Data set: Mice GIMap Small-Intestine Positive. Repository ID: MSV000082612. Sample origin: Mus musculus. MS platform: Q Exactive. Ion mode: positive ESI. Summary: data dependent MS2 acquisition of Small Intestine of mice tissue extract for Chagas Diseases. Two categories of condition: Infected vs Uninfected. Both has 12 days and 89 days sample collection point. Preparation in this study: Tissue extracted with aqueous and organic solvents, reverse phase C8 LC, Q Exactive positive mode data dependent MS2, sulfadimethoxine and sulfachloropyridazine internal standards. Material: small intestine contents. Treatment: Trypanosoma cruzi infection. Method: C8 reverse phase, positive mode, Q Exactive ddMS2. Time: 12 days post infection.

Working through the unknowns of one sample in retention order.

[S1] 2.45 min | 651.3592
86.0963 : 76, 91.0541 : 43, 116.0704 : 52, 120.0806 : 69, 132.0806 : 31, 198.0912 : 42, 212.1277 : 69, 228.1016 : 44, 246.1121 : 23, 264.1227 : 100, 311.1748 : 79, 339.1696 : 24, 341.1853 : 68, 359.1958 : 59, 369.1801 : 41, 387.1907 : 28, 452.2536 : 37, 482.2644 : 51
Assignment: Best ion formula, uncertain: C32H51N4O10+. Estimated probability 0.64.
Annotated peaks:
- 387.1907 = C21H27N2O5+
- 369.1801 = C21H25N2O4+
- 359.1958 = C20H27N2O4+
- 341.1853 = C20H25N2O3+
- 339.1696 = C20H23N2O3+
- 311.1748 = C19H23N2O2+
- 264.1227 = C14H18NO4+
- 246.1121 = C14H16NO3+
- 228.1016 = C14H14NO2+
- 212.1277 = C11H18NO3+
- 198.0912 = C13H12NO+
- 132.0806 = C9H10N+
- 120.0806 = C8H10N+
- 116.0704 = C5H10NO2+
- 91.0541 = C7H7+
- 86.0963 = C5H12N+

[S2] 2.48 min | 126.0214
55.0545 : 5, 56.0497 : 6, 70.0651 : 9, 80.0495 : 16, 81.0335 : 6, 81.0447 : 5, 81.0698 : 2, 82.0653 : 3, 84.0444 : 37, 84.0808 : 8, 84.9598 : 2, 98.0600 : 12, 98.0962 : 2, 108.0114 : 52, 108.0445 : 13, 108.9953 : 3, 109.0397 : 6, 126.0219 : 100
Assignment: Taurine, NCCS(=O)(=O)O; C2H7NO3S, [M+H]+. No standard was run.

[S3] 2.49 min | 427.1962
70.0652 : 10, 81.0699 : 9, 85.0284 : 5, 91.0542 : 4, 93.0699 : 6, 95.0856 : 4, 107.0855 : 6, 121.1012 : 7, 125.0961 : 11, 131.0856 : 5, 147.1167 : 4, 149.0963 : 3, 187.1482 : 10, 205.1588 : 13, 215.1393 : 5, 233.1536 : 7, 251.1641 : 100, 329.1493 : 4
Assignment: C21H31O9+; most likely C21H30O9 as [M+H]+. No structure assigned. Estimated probability 0.86.
Annotated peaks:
- 251.1641 = C15H23O3+
- 233.1536 = C15H21O2+
- 205.1588 = C14H21O+
- 187.1482 = C14H19+
- 131.0856 = C10H11+
- 125.0961 = C8H13O+
- 121.1012 = C9H13+
- 107.0855 = C8H11+
- 95.0856 = C7H11+
- 93.0699 = C7H9+
- 85.0284 = C4H5O2+
- 81.0699 = C6H9+

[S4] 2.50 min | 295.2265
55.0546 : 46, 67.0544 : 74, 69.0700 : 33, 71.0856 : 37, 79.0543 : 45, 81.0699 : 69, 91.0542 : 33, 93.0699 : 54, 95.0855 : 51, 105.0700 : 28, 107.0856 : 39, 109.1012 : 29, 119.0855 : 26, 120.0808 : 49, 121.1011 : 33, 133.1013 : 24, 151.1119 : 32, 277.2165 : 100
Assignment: Neutral losses: H2O to 277.2165. By mass alone: 151.1119 C10H15O+, 133.1013 C10H13+, 121.1011 C9H13+, 119.0855 C9H11+, 109.1012 C8H13+, 107.0856 C8H11+, 105.0700 C8H9+, 95.0855 C7H11+, 93.0699 C7H9+, 91.0542 C7H7+, 81.0699 C6H9+, 79.0543 C6H7+, 71.0856 C5H11+, 69.0700 C5H9+, 67.0544 C5H7+, 55.0546 C4H7+. Possible markers: 91.0542 (benzyl or tropylium). Formula: undetermined. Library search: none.

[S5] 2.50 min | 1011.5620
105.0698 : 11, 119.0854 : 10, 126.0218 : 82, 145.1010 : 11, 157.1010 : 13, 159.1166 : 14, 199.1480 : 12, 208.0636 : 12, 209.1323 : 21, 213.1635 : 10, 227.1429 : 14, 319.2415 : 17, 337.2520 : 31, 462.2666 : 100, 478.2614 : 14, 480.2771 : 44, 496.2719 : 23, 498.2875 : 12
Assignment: By mass alone: 159.1166 C12H15+, 157.1010 C12H13+, 145.1010 C11H13+, 119.0854 C9H11+, 105.0698 C8H9+. Formula: undetermined. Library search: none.

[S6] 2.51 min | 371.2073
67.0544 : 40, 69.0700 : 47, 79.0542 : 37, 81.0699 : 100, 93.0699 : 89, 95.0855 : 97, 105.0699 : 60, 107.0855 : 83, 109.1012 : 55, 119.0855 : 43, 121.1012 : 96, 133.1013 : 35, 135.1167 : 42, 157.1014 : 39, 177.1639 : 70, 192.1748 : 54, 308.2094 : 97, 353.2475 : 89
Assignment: By mass alone: 157.1014 C12H13+, 135.1167 C10H15+, 133.1013 C10H13+, 121.1012 C9H13+, 119.0855 C9H11+, 109.1012 C8H13+, 107.0855 C8H11+, 105.0699 C8H9+, 95.0855 C7H11+, 93.0699 C7H9+, 81.0699 C6H9+, 79.0542 C6H7+, 69.0700 C5H9+, 67.0544 C5H7+. Formula: undetermined. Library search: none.

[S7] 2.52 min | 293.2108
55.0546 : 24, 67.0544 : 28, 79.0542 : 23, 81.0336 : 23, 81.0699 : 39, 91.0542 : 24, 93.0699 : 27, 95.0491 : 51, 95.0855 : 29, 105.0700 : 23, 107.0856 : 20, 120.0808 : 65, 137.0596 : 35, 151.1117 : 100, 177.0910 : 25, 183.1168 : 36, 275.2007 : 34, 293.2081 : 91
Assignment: Neutral losses: H2O to 275.2007. By mass alone: 151.1117 C10H15O+, 107.0856 C8H11+, 105.0700 C8H9+, 95.0855 C7H11+, 95.0491 C6H7O+, 93.0699 C7H9+, 91.0542 C7H7+, 81.0699 C6H9+, 81.0336 C5H5O+, 79.0542 C6H7+, 67.0544 C5H7+, 55.0546 C4H7+. Possible markers: 91.0542 (benzyl or tropylium). Formula: undetermined. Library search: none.

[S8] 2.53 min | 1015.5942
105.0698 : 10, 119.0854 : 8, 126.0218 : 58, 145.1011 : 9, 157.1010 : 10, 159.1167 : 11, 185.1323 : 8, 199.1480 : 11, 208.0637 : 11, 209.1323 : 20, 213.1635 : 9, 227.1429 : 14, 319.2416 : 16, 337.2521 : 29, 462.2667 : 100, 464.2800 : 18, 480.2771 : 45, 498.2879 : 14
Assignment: By mass alone: 159.1167 C12H15+, 157.1010 C12H13+, 145.1011 C11H13+, 119.0854 C9H11+, 105.0698 C8H9+. Formula: undetermined. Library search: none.
